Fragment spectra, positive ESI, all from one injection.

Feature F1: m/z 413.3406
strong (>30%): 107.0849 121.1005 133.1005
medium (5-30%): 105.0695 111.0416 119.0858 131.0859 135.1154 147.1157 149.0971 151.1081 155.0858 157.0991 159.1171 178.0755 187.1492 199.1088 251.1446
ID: Ion formula probably C28H45O2+. Class: Steroids and steroid derivatives. RT 13.3 min.
Structure candidates for C28H44O2 [M+H]+, most likely first: 50% 1alpha-hydroxyvitamin D2, C=C1C(=CC=C2CCCC3(C)C2CCC3C(C)C=CC(C)C(C)C)CC(O)CC1O | 50% other
Peak assignments: 105.0695 = C8H9+ | 107.0849 = C8H11+ | 119.0858 = C9H11+ | 131.0859 = C10H11+ | 135.1154 = C10H15+ | 147.1157 = C11H15+ | 155.0858 = C12H11+ | 159.1171 = C12H15+

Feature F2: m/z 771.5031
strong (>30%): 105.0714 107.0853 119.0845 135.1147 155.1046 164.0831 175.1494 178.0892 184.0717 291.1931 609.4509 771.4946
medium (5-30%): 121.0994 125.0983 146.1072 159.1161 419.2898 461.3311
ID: Neutral losses: C6H10O5 to 609.4509. By mass alone: 159.1161 C12H15+, 107.0853 C8H11+. RT 13.3 min.

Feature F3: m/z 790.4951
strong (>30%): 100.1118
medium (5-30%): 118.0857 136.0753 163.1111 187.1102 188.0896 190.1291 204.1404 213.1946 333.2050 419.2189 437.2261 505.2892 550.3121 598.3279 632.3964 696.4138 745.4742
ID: By mass alone: 118.0857 C5H12NO2+, 100.1118 C6H14N+. RT 13.3 min.

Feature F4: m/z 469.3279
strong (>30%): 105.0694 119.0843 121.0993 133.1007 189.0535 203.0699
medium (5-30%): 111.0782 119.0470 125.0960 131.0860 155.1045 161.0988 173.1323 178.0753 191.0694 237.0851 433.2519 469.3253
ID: By mass alone: 173.1323 C13H17+, 131.0860 C10H11+, 105.0694 C8H9+. RT 13.3 min.

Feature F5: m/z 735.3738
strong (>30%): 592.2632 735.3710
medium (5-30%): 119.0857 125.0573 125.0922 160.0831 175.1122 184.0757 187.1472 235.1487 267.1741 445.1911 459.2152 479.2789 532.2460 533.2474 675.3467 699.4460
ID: Neutral losses: C2H4O2 to 675.3467. By mass alone: 119.0857 C9H11+. RT 13.4 min.

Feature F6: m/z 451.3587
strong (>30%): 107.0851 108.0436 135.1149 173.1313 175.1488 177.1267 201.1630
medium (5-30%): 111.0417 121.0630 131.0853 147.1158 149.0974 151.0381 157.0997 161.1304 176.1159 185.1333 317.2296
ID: By mass alone: 131.0853 C10H11+, 107.0851 C8H11+. RT 13.3 min.

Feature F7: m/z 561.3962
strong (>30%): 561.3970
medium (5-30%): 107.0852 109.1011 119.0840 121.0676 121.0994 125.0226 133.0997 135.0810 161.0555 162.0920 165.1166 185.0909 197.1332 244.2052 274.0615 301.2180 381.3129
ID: Ion C28H58NaO9+, likely [M+Na]+ of C28H58O9; structure open. This ion alone may not settle the call. RT 13.3 min.
Peak assignments: 107.0852 = C8H11+ | 109.1011 = C8H13+ | 125.0226 = C6H5O3+ | 135.0810 = C9H11O+ | 197.1332 = C15H17+ | 561.3970 = C28H58NaO9+ (precursor)

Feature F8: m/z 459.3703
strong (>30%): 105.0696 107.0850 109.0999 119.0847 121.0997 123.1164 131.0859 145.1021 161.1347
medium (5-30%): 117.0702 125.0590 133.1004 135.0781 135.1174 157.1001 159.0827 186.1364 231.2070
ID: By mass alone: 135.1174 C10H15+, 131.0859 C10H11+, 123.1164 C9H15+, 117.0702 C9H9+, 107.0850 C8H11+, 105.0696 C8H9+. RT 13.3 min.

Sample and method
Organism: Oldenlandia diffusa
MS platform: 6545 Q-TOF LC/MS
Preparation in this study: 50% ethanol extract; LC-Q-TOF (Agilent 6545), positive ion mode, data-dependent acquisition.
Material: herbal medicine (traditional Chinese medicine) extract
Extract: 50% ethanol
Study: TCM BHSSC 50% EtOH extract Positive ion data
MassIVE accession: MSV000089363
